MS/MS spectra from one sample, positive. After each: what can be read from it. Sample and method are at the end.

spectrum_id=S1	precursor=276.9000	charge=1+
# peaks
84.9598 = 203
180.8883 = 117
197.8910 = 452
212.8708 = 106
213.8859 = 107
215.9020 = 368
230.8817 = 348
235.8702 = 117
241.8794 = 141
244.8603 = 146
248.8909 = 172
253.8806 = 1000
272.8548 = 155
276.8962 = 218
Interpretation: Likely inorganic or metal-containing ion. It comes off at 8.4 min.

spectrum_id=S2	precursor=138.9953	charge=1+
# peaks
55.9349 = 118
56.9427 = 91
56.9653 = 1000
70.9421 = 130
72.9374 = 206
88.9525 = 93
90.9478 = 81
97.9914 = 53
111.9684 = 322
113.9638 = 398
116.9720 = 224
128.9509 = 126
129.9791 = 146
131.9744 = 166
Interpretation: Likely inorganic or metal-containing ion. It comes off at 8.4 min.

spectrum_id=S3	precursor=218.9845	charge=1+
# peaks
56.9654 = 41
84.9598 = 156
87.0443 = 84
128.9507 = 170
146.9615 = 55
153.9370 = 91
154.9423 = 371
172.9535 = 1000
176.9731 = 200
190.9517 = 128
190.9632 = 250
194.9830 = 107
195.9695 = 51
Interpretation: Likely inorganic or metal-containing ion. It comes off at 8.4 min.

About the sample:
Acquired on: Q Exactive
Study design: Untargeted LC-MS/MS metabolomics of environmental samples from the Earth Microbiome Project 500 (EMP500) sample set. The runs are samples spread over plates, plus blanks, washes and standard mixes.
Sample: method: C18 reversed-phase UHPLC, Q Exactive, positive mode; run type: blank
Title: EMP 500 Metabolomics
Keywords: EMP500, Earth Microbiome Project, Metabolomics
